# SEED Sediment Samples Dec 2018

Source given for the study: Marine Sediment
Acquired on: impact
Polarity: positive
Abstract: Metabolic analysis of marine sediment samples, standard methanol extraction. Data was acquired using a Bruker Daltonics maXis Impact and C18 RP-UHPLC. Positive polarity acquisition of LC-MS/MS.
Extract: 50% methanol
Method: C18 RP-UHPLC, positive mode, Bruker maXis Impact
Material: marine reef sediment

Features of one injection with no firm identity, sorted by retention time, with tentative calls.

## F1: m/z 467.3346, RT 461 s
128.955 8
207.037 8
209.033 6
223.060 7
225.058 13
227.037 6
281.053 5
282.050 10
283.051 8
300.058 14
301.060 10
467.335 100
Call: Reads as siloxane background ion. This scan alone may not settle the call.

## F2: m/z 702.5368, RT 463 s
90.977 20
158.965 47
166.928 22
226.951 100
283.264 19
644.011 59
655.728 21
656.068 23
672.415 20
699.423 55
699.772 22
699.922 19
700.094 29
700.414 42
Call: Composition C35H76NO12+; not identified further. This scan alone may not settle the call. Some main peaks are unassigned, so the spectrum may be mixed.

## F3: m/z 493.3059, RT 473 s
107.085 1 C8H11+
109.101 1 C8H13+
123.117 1 C9H15+
133.085 1
307.264 1 C20H35O2+ (C10H6N2O2 lost)
490.295 1
493.306 100 C30H41N2O4+ precursor
Call: Best ion formula, uncertain: C30H41N2O4+.
Candidates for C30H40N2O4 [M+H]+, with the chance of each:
- 0.12 CC12C=CC(=NOCC(=O)NCCc3ccc(O)cc3)C=C1CCC1C2CCC2(C)C1CCC2(C)O
- 0.88 not listed

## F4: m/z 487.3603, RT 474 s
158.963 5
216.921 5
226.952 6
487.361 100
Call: Best ion formula, uncertain: C25H52NaO7+. Another ion of the same compound would help confirm this.

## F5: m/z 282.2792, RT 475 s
69.070 43 C5H9+
79.055 17 C6H7+
81.070 32 C6H9+
83.085 58 C6H11+ (C12H25NO lost)
86.060 17 C4H8NO+ (C14H28 lost)
93.070 36 C7H9+ (C11H27NO lost)
95.086 66 C7H11+ (C11H25NO lost)
97.065 41 C6H9O+ (C12H27N lost)
97.101 100 C7H13+ (C11H23NO lost)
100.075 67 C5H10NO+ (C13H26 lost)
107.086 56 C8H11+ (C10H25NO lost)
109.100 47 C8H13+ (C10H23NO lost)
111.081 51 C7H11O+ (C11H25N lost)
111.117 28 C8H15+ (C10H21NO lost)
114.091 42 C6H12NO+ (C12H24 lost)
121.100 57 C9H13+ (C9H23NO lost)
123.115 21
125.096 32 C8H13O+ (C10H23N lost)
128.106 31 C7H14NO+ (C11H22 lost)
135.116 69 C10H15+ (C8H21NO lost)
139.111 30 C9H15O+ (C9H21N lost)
149.133 66 C11H17+ (C7H19NO lost)
153.126 22 C10H17O+ (C8H19N lost)
163.148 30
240.269 62 C16H34N+ (C2H2O lost)
247.242 38 C18H31+ (H2O + NH3 lost)
265.252 26 C18H33O+ (NH3 lost)
282.279 57 C18H36NO+ precursor
Call: Tentatively the lipid FA 18:1 amide (C18H35NO, [M+H]+).

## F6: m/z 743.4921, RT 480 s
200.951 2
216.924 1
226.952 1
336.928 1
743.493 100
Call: Composition C38H72NaO12+; not identified further. Another ion of the same compound would help confirm this.

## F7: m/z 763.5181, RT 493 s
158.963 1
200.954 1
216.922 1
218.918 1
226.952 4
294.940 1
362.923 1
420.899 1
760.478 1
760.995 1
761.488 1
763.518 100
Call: Best ion formula, uncertain: C38H76NaO13+. This scan alone may not settle the call.

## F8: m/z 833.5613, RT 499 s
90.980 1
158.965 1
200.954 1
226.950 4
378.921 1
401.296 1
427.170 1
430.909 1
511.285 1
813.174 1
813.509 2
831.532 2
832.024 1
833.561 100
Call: Best ion formula, uncertain: C42H82NaO14+. Another ion of the same compound would help confirm this.

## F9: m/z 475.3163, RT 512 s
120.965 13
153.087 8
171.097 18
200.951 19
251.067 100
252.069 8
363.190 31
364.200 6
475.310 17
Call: Ion C23H49NaO6P+, likely [M+Na]+ of C23H49O6P; structure open.

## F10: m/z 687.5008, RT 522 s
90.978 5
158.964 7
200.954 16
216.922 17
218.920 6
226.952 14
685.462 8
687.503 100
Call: Reads as inorganic or metal-containing ion.

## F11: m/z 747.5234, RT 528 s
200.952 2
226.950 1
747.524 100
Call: Best ion formula, uncertain: C38H76NaO12+. This scan alone may not settle the call.

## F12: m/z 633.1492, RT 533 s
90.977 2
140.066 1
158.965 2 C4H2ClN3S+•
208.030 1 C6H11ClN3OS+
223.061 2 C12H7N4O+
225.042 1 C10H10ClN2O2+
226.952 5
267.000 1
283.049 1
285.009 2
287.006 1 C13H13Cl2OS+
294.864 2
301.055 1
329.245 3
355.069 1 C18H21Cl2OS+
356.071 1
357.072 4
361.024 2 C16H11Cl2N4O2+
362.848 1
373.092 1 C26H15NS+•
631.487 2
633.150 100 C33H31Cl2N4O3S+ precursor
Call: Best ion formula, uncertain: C33H31Cl2N4O3S+. This scan alone may not settle the call.
Candidates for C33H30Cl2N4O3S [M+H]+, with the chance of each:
- 0.08 Cc1cc(C)c(C2C(C#N)=C(N)N(c3ccc(Cl)c([N+](=O)[O-])c3)C3=C2C(=O)CC(C)(C)C3)cc1CSc1ccc(Cl)cc1
- 0.04 Cc1cc(CSc2ccc(Cl)cc2)c(C)c(C2C(C#N)=C(N)N(c3cc([N+](=O)[O-])ccc3Cl)C3=C2C(=O)CC(C)(C)C3)c1
- 0.04 Cc1cc(C)c(C2C(C#N)=C(N)N(c3cc([N+](=O)[O-])ccc3Cl)C3=C2C(=O)CC(C)(C)C3)cc1CSc1ccc(Cl)cc1
- 0.03 Cc1cc(C)c(C2C(C#N)=C(N)N(c3ccc(Cl)cc3[N+](=O)[O-])C3=C2C(=O)CC(C)(C)C3)cc1CSc1ccc(Cl)cc1
- 0.03 Cc1cc(CSc2ccc(Cl)cc2)c(C)c(C2C(C#N)=C(N)N(c3ccc(Cl)c([N+](=O)[O-])c3)C3=C2C(=O)CC(C)(C)C3)c1
- 0.78 not listed

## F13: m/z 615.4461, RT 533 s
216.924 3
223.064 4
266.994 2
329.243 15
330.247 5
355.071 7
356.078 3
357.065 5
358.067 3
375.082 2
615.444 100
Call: Reads as siloxane background ion. This scan alone may not settle the call.

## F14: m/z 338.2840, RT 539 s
106.065 1
134.096 32 C9H12N+
135.099 4
266.190 4 C19H24N+ (C5H12 lost)
267.197 7 C19H25N+•
268.201 2
338.284 100 C24H36N+ precursor
Call: Likely CC(C)(C)CC(C)(C)c1ccc(Nc2ccc(C(C)(C)C)cc2)cc1 (C24H35N, [M+H]+).
Candidates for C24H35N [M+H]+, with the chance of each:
- 0.75 CC(C)(C)CC(C)(C)c1ccc(Nc2ccc(C(C)(C)C)cc2)cc1
- 0.25 not listed

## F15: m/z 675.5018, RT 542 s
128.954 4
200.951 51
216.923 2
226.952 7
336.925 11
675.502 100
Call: Reads as inorganic or metal-containing ion.
